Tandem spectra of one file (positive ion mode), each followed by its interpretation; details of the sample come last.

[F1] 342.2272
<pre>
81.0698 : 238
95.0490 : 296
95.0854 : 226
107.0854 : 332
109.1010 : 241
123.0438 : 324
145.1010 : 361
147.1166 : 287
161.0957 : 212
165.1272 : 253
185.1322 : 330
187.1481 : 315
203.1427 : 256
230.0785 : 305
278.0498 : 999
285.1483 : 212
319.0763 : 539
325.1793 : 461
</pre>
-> Ion C18H32NO5+, likely [M+NH4]+ of C18H28O5; structure open. This scan alone may not settle the call. (p = 0.91). Elutes at 256 s.
Peaks:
81.0698 C6H9+
95.0490 C6H7O+
95.0854 C7H11+
107.0854 C8H11+
109.1010 C8H13+
123.0438 C7H7O2+
145.1010 C11H13+
147.1166 C11H15+
161.0957 C11H13O+
165.1272 C11H17O+
185.1322 C14H17+
187.1481 C14H19+

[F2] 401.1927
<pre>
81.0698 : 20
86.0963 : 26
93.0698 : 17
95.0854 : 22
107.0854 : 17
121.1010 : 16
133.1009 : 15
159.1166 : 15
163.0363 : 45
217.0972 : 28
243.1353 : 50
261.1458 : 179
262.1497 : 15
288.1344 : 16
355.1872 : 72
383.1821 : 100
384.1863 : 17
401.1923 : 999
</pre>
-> Losses from the precursor: H2O to 383.1821, CH2O2 to 355.1872. Small ions: 159.1166 C12H15+, 133.1009 C10H13+, 107.0854 C8H11+, 95.0854 C7H11+, 93.0698 C7H9+, 86.0963 C5H12N+, 81.0698 C6H9+. No confident formula. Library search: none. Elutes at 257 s.

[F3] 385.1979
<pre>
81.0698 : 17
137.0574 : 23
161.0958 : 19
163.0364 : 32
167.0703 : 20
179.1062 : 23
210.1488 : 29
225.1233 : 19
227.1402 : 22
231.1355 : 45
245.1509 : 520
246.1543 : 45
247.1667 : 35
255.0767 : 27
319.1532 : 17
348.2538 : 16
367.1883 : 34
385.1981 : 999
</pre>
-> Ion C21H30NaO5+, likely [M+Na]+ of C21H30O5; structure open. (p = 0.79). Elutes at 258 s.
Peaks:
137.0574 C6H10NaO2+
163.0364 C7H8NaO3+
179.1062 C11H15O2+
227.1402 C14H20NaO+
231.1355 C13H20NaO2+
245.1509 C14H22NaO2+
247.1667 C14H24NaO2+
367.1883 C21H28NaO4+ (H2O lost)
385.1981 C21H30NaO5+ precursor

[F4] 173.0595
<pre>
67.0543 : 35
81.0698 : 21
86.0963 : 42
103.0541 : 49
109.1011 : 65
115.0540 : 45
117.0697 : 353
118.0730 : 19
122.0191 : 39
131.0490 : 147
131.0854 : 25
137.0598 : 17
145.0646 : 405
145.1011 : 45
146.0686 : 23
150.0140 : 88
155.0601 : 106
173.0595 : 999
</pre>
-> Losses from the precursor: CO to 145.0646, C2H2O to 131.0490. Small ions: 117.0697 C9H9+, 115.0540 C9H7+, 103.0541 C8H7+, 67.0543 C5H7+. No confident formula. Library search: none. Elutes at 258 s.

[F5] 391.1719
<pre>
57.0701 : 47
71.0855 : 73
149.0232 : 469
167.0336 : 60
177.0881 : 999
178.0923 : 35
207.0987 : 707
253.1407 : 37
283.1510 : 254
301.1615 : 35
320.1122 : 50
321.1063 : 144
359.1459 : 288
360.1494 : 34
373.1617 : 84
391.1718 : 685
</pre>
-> Ion C19H28NaO7+, likely [M+Na]+ of C19H28O7; structure open. (p = 0.88). Elutes at 259 s.
Peaks:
57.0701 C4H9+
71.0855 C5H11+
149.0232 C8H5O3+
167.0336 C8H7O4+
177.0881 C9H14NaO2+
207.0987 C10H16NaO3+
283.1510 C13H24NaO5+
359.1459 C18H24NaO6+ (CH4O lost)
373.1617 C19H26NaO6+ (H2O lost)
391.1718 C19H28NaO7+ precursor

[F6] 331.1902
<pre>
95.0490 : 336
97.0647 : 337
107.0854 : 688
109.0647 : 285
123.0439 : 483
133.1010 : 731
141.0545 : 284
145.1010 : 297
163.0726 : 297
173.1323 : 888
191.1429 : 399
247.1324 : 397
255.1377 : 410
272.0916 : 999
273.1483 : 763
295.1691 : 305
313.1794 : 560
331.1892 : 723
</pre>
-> Ion formula C20H27O4+; adduct and structure open. (p = 1.00). Elutes at 259 s.
Peaks:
95.0490 C6H7O+
97.0647 C6H9O+
107.0854 C8H11+
109.0647 C7H9O+
123.0439 C7H7O2+
133.1010 C10H13+
141.0545 C7H9O3+
145.1010 C11H13+
173.1323 C13H17+
191.1429 C13H19O+
247.1324 C15H19O3+ (C5H8O lost)
255.1377 C17H19O2+ (C3H8O2 lost)
273.1483 C17H21O3+ (C3H6O lost)
295.1691 C20H23O2+ (2 H2O lost)
313.1794 C20H25O3+ (H2O lost)
331.1892 C20H27O4+ precursor

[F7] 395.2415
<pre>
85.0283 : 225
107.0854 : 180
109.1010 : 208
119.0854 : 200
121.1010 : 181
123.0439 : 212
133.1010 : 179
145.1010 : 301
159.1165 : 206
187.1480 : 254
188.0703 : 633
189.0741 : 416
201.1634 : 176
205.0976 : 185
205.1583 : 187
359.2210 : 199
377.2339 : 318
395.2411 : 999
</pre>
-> Losses from the precursor: 2 H2O to 359.2210. Small ions: 159.1165 C12H15+, 145.1010 C11H13+, 133.1010 C10H13+, 123.0439 C7H7O2+, 119.0854 C9H11+, 109.1010 C8H13+, 107.0854 C8H11+, 85.0283 C4H5O2+. No confident formula. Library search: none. Elutes at 261 s.

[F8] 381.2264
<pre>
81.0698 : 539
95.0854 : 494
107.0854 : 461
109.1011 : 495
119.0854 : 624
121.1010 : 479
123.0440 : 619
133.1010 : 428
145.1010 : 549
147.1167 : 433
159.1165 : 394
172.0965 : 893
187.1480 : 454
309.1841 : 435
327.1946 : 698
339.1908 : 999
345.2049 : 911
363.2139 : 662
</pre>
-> Ion C21H33O6+, likely [M+H]+ of C21H32O6; structure open. (p = 0.78). Elutes at 261 s.
Peaks:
81.0698 C6H9+
95.0854 C7H11+
107.0854 C8H11+
109.1011 C8H13+
119.0854 C9H11+
123.0440 C7H7O2+
133.1010 C10H13+
145.1010 C11H13+
147.1167 C11H15+
159.1165 C12H15+
187.1480 C14H19+
309.1841 C21H25O2+ (H8O4 lost)
327.1946 C21H27O3+ (3 H2O lost)
345.2049 C21H29O4+ (2 H2O lost)

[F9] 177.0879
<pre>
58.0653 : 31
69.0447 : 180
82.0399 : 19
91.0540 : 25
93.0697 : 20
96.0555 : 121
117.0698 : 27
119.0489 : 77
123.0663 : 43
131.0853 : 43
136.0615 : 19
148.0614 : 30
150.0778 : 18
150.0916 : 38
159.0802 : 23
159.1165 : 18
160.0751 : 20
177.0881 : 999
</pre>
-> Best ion formula, uncertain: C7H9N6+. (p = 0.81). Elutes at 262 s.
Peaks:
69.0447 C3H5N2+
82.0399 C3H4N3+ (C4H5N3 lost)
96.0555 C4H6N3+ (C3H3N3 lost)
123.0663 C5H7N4+ (C2H2N2 lost)
136.0615 C5H6N5+ (C2H3N lost)
148.0614 C6H6N5+ (CH3N lost)
150.0778 C6H8N5+ (HCN lost)
177.0881 C7H9N6+ precursor

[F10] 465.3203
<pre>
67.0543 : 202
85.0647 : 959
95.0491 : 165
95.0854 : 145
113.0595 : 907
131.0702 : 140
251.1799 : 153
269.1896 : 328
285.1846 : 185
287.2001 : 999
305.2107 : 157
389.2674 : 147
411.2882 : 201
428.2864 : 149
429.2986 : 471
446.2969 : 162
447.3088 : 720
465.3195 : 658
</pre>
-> Ion formula C27H45O6+; adduct and structure open. This scan alone may not settle the call. (p = 0.93). Elutes at 262 s.
Peaks:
67.0543 C5H7+
85.0647 C5H9O+
95.0491 C6H7O+
95.0854 C7H11+
113.0595 C6H9O2+
131.0702 C6H11O3+
251.1799 C19H23+
287.2001 C19H27O2+
305.2107 C19H29O3+
389.2674 C24H37O4+ (C3H8O2 lost)
411.2882 C27H39O3+ (3 H2O lost)
429.2986 C27H41O4+ (2 H2O lost)
447.3088 C27H43O5+ (H2O lost)
465.3195 C27H45O6+ precursor

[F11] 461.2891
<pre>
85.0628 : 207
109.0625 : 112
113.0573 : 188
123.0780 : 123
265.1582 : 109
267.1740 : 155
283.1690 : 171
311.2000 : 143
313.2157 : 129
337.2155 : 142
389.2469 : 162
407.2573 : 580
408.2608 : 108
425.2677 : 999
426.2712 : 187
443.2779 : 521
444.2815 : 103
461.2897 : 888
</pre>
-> Ion C27H41O6+, likely [M+H]+ of C27H40O6; structure open. (p = 0.76). Elutes at 263 s.
Peaks:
267.1740 C19H23O+
283.1690 C19H23O2+
311.2000 C21H27O2+
313.2157 C21H29O2+
389.2469 C27H33O2+ (H8O4 lost)
407.2573 C27H35O3+ (3 H2O lost)
425.2677 C27H37O4+ (2 H2O lost)
443.2779 C27H39O5+ (H2O lost)
461.2897 C27H41O6+ precursor

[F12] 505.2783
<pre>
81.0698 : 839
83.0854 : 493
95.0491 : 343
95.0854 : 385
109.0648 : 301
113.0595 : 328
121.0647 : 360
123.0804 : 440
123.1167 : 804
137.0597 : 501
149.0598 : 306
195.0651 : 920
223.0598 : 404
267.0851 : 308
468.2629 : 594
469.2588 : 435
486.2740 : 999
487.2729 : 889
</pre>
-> Ion formula C28H41O8+; adduct and structure open. (p = 0.93). Elutes at 263 s.
Peaks:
81.0698 C6H9+
83.0854 C6H11+
95.0491 C6H7O+
95.0854 C7H11+
109.0648 C7H9O+
113.0595 C6H9O2+
121.0647 C8H9O+
123.0804 C8H11O+
123.1167 C9H15+
137.0597 C8H9O2+
149.0598 C9H9O2+
195.0651 C10H11O4+
223.0598 C11H11O5+
267.0851 C13H15O6+
469.2588 C28H37O6+ (2 H2O lost)

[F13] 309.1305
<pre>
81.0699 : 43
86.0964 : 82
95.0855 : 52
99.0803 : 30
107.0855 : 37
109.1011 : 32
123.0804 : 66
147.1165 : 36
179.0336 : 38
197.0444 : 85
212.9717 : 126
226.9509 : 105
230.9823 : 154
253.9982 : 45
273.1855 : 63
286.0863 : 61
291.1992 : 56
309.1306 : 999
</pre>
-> Small ions: 147.1165 C11H15+, 123.0804 C8H11O+, 109.1011 C8H13+, 107.0855 C8H11+, 99.0803 C6H11O+, 95.0855 C7H11+, 86.0964 C5H12N+, 81.0699 C6H9+. Commonly read as 86.0964 (leucine or isoleucine immonium), though other structures fit. No confident formula. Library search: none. Elutes at 263 s.

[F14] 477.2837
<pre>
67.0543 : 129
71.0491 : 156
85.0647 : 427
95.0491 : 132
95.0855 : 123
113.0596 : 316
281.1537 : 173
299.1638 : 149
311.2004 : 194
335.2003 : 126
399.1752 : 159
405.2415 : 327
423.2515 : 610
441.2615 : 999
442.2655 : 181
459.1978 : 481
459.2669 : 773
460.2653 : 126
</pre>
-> Losses from the precursor: 3 H2O to 423.2515. Small ions: 113.0596 C6H9O2+, 95.0855 C7H11+, 95.0491 C6H7O+, 85.0647 C5H9O+, 71.0491 C4H7O+, 67.0543 C5H7+. No confident formula. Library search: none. Elutes at 264 s.

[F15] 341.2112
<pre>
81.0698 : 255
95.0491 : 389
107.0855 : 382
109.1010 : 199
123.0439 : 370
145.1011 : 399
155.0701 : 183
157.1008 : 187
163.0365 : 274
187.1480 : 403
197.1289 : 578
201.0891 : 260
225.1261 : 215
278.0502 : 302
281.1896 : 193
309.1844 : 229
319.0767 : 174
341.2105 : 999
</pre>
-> Ion formula C22H29O3+; adduct and structure open. (p = 1.00). Elutes at 264 s.
Peaks:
81.0698 C6H9+
95.0491 C6H7O+
107.0855 C8H11+
109.1010 C8H13+
123.0439 C7H7O2+
145.1011 C11H13+
155.0701 C8H11O3+
157.1008 C12H13+
187.1480 C14H19+
225.1261 C16H17O+
281.1896 C20H25O+ (C2H4O2 lost)
309.1844 C21H25O2+ (CH4O lost)
341.2105 C22H29O3+ precursor

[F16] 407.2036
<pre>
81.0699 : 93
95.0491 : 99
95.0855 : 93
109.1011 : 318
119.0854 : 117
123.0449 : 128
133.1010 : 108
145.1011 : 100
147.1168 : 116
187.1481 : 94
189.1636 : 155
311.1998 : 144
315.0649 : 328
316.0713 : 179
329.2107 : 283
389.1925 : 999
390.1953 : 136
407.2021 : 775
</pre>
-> Best ion formula, uncertain: C20H32NaO7+. (p = 0.83). Elutes at 266 s.
Peaks:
81.0699 C6H9+
95.0491 C6H7O+
95.0855 C7H11+
109.1011 C8H13+
119.0854 C9H11+
123.0449 C7H7O2+
133.1010 C10H13+
145.1011 C11H13+
147.1168 C11H15+
187.1481 C14H19+
189.1636 C14H21+
389.1925 C20H30NaO6+ (H2O lost)
407.2021 C20H32NaO7+ precursor

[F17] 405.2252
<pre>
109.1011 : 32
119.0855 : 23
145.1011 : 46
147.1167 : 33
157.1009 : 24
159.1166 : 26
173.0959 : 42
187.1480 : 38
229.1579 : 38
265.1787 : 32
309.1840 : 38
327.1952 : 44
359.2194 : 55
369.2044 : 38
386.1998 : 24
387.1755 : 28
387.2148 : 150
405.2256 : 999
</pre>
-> Ion C23H33O6+, likely [M+H]+ of C23H32O6; structure open. This scan alone may not settle the call. (p = 0.79). Elutes at 266 s.
Peaks:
109.1011 C8H13+
119.0855 C9H11+
145.1011 C11H13+
147.1167 C11H15+
157.1009 C12H13+
159.1166 C12H15+
173.0959 C12H13O+
187.1480 C14H19+
229.1579 C16H21O+
265.1787 C16H25O3+
309.1840 C21H25O2+ (C2H8O4 lost)
327.1952 C21H27O3+ (C2H6O3 lost)
369.2044 C23H29O4+ (2 H2O lost)
387.2148 C23H31O5+ (H2O lost)
405.2256 C23H33O6+ precursor

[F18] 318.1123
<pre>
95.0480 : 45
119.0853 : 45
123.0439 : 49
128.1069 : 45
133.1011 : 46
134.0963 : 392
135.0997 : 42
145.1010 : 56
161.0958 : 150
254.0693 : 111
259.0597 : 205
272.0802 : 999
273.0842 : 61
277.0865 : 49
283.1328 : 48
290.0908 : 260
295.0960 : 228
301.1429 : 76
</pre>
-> Small ions: 134.0963 C9H12N+. No confident formula. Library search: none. Elutes at 267 s.

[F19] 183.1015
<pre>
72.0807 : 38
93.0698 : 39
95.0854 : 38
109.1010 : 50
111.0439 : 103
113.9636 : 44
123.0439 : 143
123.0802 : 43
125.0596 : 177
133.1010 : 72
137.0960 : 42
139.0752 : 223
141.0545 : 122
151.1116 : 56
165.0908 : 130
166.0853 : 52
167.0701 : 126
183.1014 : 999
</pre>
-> Ion C10H15O3+, likely [M+H]+ of C10H14O3; structure open. (p = 0.85). Elutes at 268 s.
Peaks:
93.0698 C7H9+ (C3H6O3 lost)
95.0854 C7H11+ (C3H4O3 lost)
109.1010 C8H13+ (C2H2O3 lost)
111.0439 C6H7O2+ (C4H8O lost)
123.0439 C7H7O2+ (C3H8O lost)
123.0802 C8H11O+ (C2H4O2 lost)
125.0596 C7H9O2+ (C3H6O lost)
137.0960 C9H13O+ (CH2O2 lost)
139.0752 C8H11O2+ (C2H4O lost)
141.0545 C7H9O3+ (C3H6 lost)
165.0908 C10H13O2+ (H2O lost)
167.0701 C9H11O3+ (CH4 lost)
183.1014 C10H15O3+ precursor

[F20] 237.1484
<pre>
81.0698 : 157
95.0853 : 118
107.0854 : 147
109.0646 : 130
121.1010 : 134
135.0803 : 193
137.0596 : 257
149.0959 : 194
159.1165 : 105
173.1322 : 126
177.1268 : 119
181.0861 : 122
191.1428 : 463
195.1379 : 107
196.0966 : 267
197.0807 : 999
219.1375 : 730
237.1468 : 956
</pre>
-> Ion C14H21O3+, likely [M+H]+ of C14H20O3; structure open. (p = 0.79). Elutes at 268 s.
Peaks:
81.0698 C6H9+
95.0853 C7H11+
107.0854 C8H11+
109.0646 C7H9O+
135.0803 C9H11O+
137.0596 C8H9O2+
149.0959 C10H13O+ (C4H8O2 lost)
159.1165 C12H15+ (C2H6O3 lost)
173.1322 C13H17+ (CH2O2 + H2O lost)
177.1268 C12H17O+ (C2H4O2 lost)
181.0861 C10H13O3+ (C4H8 lost)
191.1428 C13H19O+ (CH2O2 lost)
195.1379 C12H19O2+ (C2H2O lost)
219.1375 C14H19O2+ (H2O lost)
237.1468 C14H21O3+ precursor

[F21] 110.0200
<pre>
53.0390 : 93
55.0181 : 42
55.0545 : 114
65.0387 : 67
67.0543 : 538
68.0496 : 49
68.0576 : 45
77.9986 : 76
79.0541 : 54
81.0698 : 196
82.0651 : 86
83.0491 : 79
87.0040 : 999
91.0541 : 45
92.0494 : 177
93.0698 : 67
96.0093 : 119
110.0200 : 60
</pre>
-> Small ions: 65.0387 C5H5+. No confident formula. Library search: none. Elutes at 269 s.

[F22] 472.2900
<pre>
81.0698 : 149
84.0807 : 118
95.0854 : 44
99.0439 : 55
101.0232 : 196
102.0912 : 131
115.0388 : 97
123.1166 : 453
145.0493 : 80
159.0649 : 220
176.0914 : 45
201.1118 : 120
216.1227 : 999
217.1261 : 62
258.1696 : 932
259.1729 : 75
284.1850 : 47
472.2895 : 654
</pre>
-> Best ion formula, uncertain: C24H42NO8+. This scan alone may not settle the call. (p = 0.73). Elutes at 269 s.
Peaks:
81.0698 C6H9+
84.0807 C5H10N+
95.0854 C7H11+
99.0439 C5H7O2+
101.0232 C4H5O3+
102.0912 C5H12NO+
115.0388 C5H7O3+
123.1166 C9H15+
145.0493 C6H9O4+
159.0649 C7H11O4+
176.0914 C7H14NO4+
201.1118 C10H17O4+
216.1227 C10H18NO4+
258.1696 C13H24NO4+
284.1850 C15H26NO4+
472.2895 C24H42NO8+ precursor

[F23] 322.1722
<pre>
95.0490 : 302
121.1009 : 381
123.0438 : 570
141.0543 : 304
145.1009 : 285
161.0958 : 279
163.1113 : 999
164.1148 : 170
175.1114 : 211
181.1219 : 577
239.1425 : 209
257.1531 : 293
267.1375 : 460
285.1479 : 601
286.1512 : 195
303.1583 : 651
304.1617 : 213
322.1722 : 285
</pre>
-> Ion C18H25O5+, likely [M+H]+ of C18H24O5; structure open. The selected precursor is its M+1 isotope peak. (p = 0.78). Elutes at 270 s.

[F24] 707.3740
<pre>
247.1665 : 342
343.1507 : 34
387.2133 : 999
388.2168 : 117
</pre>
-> Candidate ion formulas, none certain: C39H56NaO10+ 0.15. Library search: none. Elutes at 270 s.

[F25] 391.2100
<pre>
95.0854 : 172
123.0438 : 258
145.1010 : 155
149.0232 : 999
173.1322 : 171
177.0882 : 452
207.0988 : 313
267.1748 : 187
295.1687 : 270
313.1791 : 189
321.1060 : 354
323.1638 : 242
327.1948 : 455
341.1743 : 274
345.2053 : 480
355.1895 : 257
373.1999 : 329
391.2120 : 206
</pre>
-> Best ion formula, uncertain: C22H31O6+. (p = 0.74). Elutes at 271 s.
Peaks:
95.0854 C7H11+
123.0438 C7H7O2+
145.1010 C11H13+
149.0232 C8H5O3+
173.1322 C13H17+
267.1748 C19H23O+
295.1687 C20H23O2+ (C2H8O4 lost)
313.1791 C20H25O3+ (C2H6O3 lost)
323.1638 C21H23O3+ (CH8O3 lost)
327.1948 C21H27O3+ (CH2O2 + H2O lost)
341.1743 C21H25O4+ (CH6O2 lost)
345.2053 C21H29O4+ (CH2O2 lost)
355.1895 C22H27O4+ (2 H2O lost)
373.1999 C22H29O5+ (H2O lost)
391.2120 C22H31O6+ precursor

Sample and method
Organism or sample type: Alternaria
Instrument: Q Exactive
Preparation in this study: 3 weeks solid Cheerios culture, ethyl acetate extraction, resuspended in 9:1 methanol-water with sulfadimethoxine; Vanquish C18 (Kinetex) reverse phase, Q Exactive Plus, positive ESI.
Material: fungal culture extract
Time: 3 weeks
Extract: ethyl acetate
Method: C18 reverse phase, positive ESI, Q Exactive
Dataset: Chemical and Genetic Fungal Diversity
Tags: LCMS, ALTERNARIA
Accession: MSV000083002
